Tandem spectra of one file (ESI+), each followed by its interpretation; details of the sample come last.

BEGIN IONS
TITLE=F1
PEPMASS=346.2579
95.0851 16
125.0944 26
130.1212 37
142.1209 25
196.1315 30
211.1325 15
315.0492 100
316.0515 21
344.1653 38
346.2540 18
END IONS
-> Ion formula C18H36NO5+; adduct and structure open. A better scan would help confirm this. Eluted at 4.5 min.

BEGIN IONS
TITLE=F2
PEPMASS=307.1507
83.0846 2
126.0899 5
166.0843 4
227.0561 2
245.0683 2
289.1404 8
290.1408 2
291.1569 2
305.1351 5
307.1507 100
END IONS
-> Ion formula probably C15H24NaO5+. A better scan would help confirm this. Eluted at 4.1 min.

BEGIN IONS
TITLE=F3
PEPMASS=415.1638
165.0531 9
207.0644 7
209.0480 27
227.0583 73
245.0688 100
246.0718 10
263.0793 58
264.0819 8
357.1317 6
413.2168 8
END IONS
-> Likely metal adduct ion. A better scan would help confirm this. Estimated probability 0.77. Eluted at 4.1 min.

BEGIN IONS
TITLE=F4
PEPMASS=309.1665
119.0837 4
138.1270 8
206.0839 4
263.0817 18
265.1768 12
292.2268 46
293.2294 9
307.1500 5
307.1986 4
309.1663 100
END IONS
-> Low-mass fragments fit 138.1270 C9H16N+, 119.0837 C9H11+. No formula scored well. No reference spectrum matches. Eluted at 4.6 min.

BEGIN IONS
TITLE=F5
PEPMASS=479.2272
107.0479 100 C7H7O+
108.0512 8
133.0636 25 C9H9O+
145.0633 7 C10H9O+
147.0790 15 C10H11O+
161.0953 8 C11H13O+
173.0578 5 C11H9O2+
187.1103 34 C13H15O+
188.1136 5
281.1518 13 C19H21O2+
END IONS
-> Tentatively OCC1OC(OC(CCc2ccc(O)cc2)CC(O)CCc2ccc(O)cc2)C(O)C(O)C1O or a related isomer (C25H34O9, [M+H]+). Estimated probability 0.59. Eluted at 4.2 min.
Possible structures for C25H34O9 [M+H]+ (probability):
  OCC1OC(OC(CCc2ccc(O)cc2)CC(O)CCc2ccc(O)cc2)C(O)C(O)C1O (0.59)
  OCC1OC(OC(CCCCc2ccc(O)c(O)c2)CCc2ccc(O)cc2)C(O)C(O)C1O (0.05)
  other (0.36)

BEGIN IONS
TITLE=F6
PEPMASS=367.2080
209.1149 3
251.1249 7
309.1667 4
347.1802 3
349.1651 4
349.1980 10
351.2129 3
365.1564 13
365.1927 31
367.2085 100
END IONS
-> No formula scored well. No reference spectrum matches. Eluted at 4.2 min.

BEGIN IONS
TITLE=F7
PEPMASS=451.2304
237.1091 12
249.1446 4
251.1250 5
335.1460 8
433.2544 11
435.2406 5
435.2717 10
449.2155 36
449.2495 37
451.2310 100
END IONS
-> No formula scored well. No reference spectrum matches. Eluted at 4.6 min.

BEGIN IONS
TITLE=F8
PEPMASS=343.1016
107.0475 16 C7H7O+
131.0475 16 C9H7O+
137.0578 16 C8H9O2+
140.0454 9
153.0534 7 C8H9O3+
155.0692 6 C8H11O3+
163.0734 6 C10H11O2+
181.0478 100 C9H9O4+
182.0529 7
341.1893 8
END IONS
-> Likely formula C15H18O9 ([M+H]+, ion C15H19O9+). Estimated probability 0.77. Eluted at 4.3 min.

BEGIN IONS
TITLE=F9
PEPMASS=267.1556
129.0691 1 C10H9+
131.0844 1 C10H11+
159.0782 1
173.0943 1
249.1451 16 C13H22NaO3+ (H2O lost)
250.1491 2
265.1393 3
267.1555 100 precursor
END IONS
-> Tentatively Brassylic acid, O=C(O)CCCCCCCCCCCC(=O)O or a related isomer (C13H24O4, [M+Na]+). Estimated probability 0.54. Eluted at 3.9 min.
Possible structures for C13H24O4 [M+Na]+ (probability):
  Brassylic acid, O=C(O)CCCCCCCCCCCC(=O)O (0.40)
  7-Megastigmene-3,5,6,9-tetraol, CC(O)C=CC1(O)C(C)(C)CC(O)CC1(C)O (0.03)
  other (0.57)

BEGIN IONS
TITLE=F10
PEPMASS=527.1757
140.0454 3
153.0532 11 C8H9O3+
154.0602 3
155.0686 4 C8H11O3+
181.0482 100 C9H9O4+
182.0517 10
185.0794 20 C9H13O4+
186.0831 2
199.0586 4 C9H11O5+
325.0909 5
END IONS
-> Tentatively COc1cc(C(=O)OCC2OC(Oc3cc(OC)c(OC)c(OC)c3)C(O)C(O)C2O)cc(OC)c1O or a related isomer (C24H30O13, [M+H]+). Likely class: Tannins. Estimated probability 0.53. Eluted at 4.3 min.
Possible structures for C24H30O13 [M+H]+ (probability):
  COc1cc(C(=O)OCC2OC(Oc3cc(OC)c(OC)c(OC)c3)C(O)C(O)C2O)cc(OC)c1O (0.12)
  COc1cc(OC)c(OC2OC(COC(=O)c3cc(OC)c(O)c(OC)c3)C(O)C(O)C2O)c(OC)c1 (in silico) (0.04)
  other (0.84)

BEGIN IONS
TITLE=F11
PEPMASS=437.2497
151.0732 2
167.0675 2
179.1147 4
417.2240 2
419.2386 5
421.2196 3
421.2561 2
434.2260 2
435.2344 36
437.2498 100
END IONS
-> Ion formula probably C22H38NaO7+. A better scan would help confirm this. Eluted at 4.4 min.

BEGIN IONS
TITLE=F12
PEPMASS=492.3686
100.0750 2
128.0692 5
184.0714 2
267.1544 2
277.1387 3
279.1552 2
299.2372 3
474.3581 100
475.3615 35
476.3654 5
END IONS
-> Ion formula probably C29H50NO5+. A better scan would help confirm this. Eluted at 4.6 min.

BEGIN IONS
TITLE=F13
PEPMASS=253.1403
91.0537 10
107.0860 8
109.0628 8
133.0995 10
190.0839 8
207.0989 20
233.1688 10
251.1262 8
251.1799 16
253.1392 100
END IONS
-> Low-mass fragments fit 133.0995 C10H13+. No formula scored well. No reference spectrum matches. Eluted at 4.0 min.

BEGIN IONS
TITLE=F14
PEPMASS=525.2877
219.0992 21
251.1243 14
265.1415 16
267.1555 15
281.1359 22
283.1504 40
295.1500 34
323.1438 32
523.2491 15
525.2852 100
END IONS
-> Ion formula probably C22H46NaO12+. Another ion of the same compound would help confirm this. Eluted at 3.8 min.

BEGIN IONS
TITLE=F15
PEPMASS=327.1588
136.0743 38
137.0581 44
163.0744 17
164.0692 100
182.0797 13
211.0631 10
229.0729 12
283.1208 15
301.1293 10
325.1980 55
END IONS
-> Ion formula C20H23O4+; adduct and structure open. Much of the strong signal is not assigned to this ion. Eluted at 4.0 min.

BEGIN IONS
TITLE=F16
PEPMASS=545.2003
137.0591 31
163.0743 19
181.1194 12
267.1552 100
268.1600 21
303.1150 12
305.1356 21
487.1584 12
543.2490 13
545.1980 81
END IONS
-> Low-mass fragments fit 137.0591 C8H9O2+. No formula scored well. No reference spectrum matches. Eluted at 4.0 min.

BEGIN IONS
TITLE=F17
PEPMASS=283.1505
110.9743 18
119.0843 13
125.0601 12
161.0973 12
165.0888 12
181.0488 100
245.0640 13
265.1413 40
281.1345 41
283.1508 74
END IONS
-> Low-mass fragments fit 119.0843 C9H11+. No formula scored well. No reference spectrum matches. Eluted at 3.9 min.

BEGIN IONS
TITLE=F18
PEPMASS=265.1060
115.0528 29 C9H7+
117.0683 28 C9H9+
145.0632 100 C10H9O+
149.0952 28 C10H13O+
156.0553 36 C11H8O+•
173.0583 65 C11H9O2+ (C3H8O3 lost)
190.0613 78 C11H10O3+•
209.1159 30 C12H17O3+ (C2O2 lost)
217.0844 48 C13H13O3+ (CH4O2 lost)
245.0693 26
END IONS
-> Likely formula C14H16O5 ([M+H]+, ion C14H17O5+). Estimated probability 0.81. Eluted at 4.1 min.
Possible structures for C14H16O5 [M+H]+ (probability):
  COC(=O)C=CC=Cc1cc(OC)c(O)c(OC)c1 (0.46)
  [2,6-dimethoxy-4-[(E)-3-oxobut-1-enyl]phenyl] acetate, COc1cc(C=CC(C)=O)cc(OC)c1OC(C)=O (0.06)
  other (0.48)

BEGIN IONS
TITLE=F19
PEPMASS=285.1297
107.0824 14
111.0787 16 C7H11O+
119.0834 14 C9H11+
121.0611 12 C6H10NaO+
123.0792 13 C8H11O+
125.0583 31 C7H9O2+
209.1156 16 C12H17O3+ (H5NaO3 lost)
251.1252 14
283.1492 21
285.1286 100 precursor
END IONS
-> Probably MG 9:1;O2, C12H22O6, as [M+Na]+. Another ion of the same compound would help confirm this. Estimated probability 0.73. Eluted at 4.0 min.

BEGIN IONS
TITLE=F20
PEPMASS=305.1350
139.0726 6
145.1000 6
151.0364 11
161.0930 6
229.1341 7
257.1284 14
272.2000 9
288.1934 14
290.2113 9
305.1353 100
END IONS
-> Losses from the precursor: CH4S to 257.1284. Low-mass fragments fit 145.1000 C11H13+. No formula scored well. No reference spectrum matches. Eluted at 4.5 min.

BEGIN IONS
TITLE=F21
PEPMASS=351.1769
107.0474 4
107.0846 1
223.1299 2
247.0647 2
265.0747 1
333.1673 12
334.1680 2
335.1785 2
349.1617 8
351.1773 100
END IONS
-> Low-mass fragments fit 107.0846 C8H11+. No formula scored well. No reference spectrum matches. Eluted at 4.2 min.

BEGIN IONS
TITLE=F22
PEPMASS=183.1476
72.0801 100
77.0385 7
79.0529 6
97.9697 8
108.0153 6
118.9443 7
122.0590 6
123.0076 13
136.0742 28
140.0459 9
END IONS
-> Low-mass fragments fit 79.0529 C6H7+, 72.0801 C4H10N+. Tentative formulas, best first: C10H19N2O+ (38% of fragment height). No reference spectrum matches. Eluted at 4.3 min.

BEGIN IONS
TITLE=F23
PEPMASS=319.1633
108.0793 13 C7H10N+
134.0590 17 C8H8NO+
136.0747 14 C8H10NO+
148.0741 100 C9H10NO+
149.0782 12
150.0898 17 C9H12NO+
166.0845 61 C9H12NO2+
168.0999 10 C9H14NO2+
176.0698 17 C10H10NO2+
194.0798 64 C10H12NO3+
END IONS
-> Likely formula C17H22N2O4 ([M+H]+, ion C17H23N2O4+). Estimated probability 0.86. Eluted at 4.5 min.

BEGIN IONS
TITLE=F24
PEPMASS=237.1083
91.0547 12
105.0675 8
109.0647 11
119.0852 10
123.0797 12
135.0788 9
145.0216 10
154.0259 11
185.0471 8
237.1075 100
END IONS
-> Ion formula C11H18NaO4+; adduct and structure open. Another ion of the same compound would help confirm this. Eluted at 4.5 min.

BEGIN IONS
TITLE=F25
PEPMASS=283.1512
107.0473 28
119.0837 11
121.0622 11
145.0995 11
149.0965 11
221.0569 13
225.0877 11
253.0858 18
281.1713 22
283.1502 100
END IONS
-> Low-mass fragments fit 145.0995 C11H13+, 119.0837 C9H11+. No formula scored well. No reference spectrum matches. Eluted at 4.2 min.

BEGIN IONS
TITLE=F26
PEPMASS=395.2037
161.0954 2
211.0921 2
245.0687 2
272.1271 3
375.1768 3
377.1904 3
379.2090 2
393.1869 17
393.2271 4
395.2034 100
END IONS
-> Losses from the precursor: H2O to 377.1904. No formula scored well. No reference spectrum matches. Eluted at 4.1 min.

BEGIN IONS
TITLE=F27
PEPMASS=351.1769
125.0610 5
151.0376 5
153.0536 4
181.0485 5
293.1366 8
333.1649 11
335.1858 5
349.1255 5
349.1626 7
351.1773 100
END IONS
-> Losses from the precursor: H2O to 333.1649. Low-mass fragments fit 153.0536 C8H9O3+. No formula scored well. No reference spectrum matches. Eluted at 3.8 min.

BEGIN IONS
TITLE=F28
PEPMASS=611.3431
343.1655 9 C24H23O2+
344.1716 13 C22H22N3O+
345.1809 47 C24H25O2+
346.1859 13
470.2647 62 C31H36NO3+
471.2685 18
486.2598 42 C31H36NO4+
487.2638 13
609.3250 18
611.3401 100 precursor
END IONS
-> Likely formula C33H46N4O7 ([M+H]+, ion C33H47N4O7+). A better scan would help confirm this. Estimated probability 0.83. Eluted at 4.3 min.
Possible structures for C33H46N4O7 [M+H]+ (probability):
  CCC1C(C=C2NC(Cc3[nH]c(CC4NC(=O)C(C(C)O)=C4C)c(C)c3CCC(=O)O)=C(CCC(=O)O)C2C)NC(=O)C1C (0.05)
  CC=C1C(O)NC(Cc2[nH]c(C=c3[nH]c(=C(O)C4NC(=O)C(C)C4CC)c(C)c3CCC(=O)O)c(CCC(=O)O)c2C)C1C (0.05)
  other (0.90)

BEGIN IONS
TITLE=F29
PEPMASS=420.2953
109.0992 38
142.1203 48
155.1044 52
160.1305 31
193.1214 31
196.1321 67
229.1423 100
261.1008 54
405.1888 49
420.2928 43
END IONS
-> No formula scored well. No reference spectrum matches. Eluted at 4.5 min.

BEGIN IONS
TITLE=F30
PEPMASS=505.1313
181.0476 25 C9H9O4+
219.0992 4 C13H15O3+
234.0846 7
245.0684 4
265.1408 20 C15H21O4+
267.1555 100
268.1596 9
285.1315 4
301.1288 3
505.1313 14 precursor
END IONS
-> Tentatively 4-Hydroxy-2-methoxyphenol 1-O-(6-O-syringoyl)glucoside, COc1cc(O)ccc1OC1OC(COC(=O)c2cc(OC)c(O)c(OC)c2)C(O)C(O)C1O or a related isomer (C22H26O12, [M+Na]+). A better scan would help confirm this. Estimated probability 0.51. Eluted at 3.9 min.
Possible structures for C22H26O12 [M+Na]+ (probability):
  COc1cc(OC2OC(COC(=O)c3cc(OC)c(O)c(OC)c3)C(O)C(O)C2O)ccc1O (0.22)
  4-Hydroxy-2-methoxyphenol 1-O-(6-O-syringoyl)glucoside, COc1cc(O)ccc1OC1OC(COC(=O)c2cc(OC)c(O)c(OC)c2)C(O)C(O)C1O (0.20)
  other (0.58)

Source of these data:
Source: Homo sapiens
Acquired on: maXis
Preparation in this study: C18 reversed-phase UPLC coupled to Bruker Daltonics maXis Impact QTOF mass spectrometer.
Study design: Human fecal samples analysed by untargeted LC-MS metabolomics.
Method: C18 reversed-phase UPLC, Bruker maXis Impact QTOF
Material: feces
Study: ONR - Human- QTOF
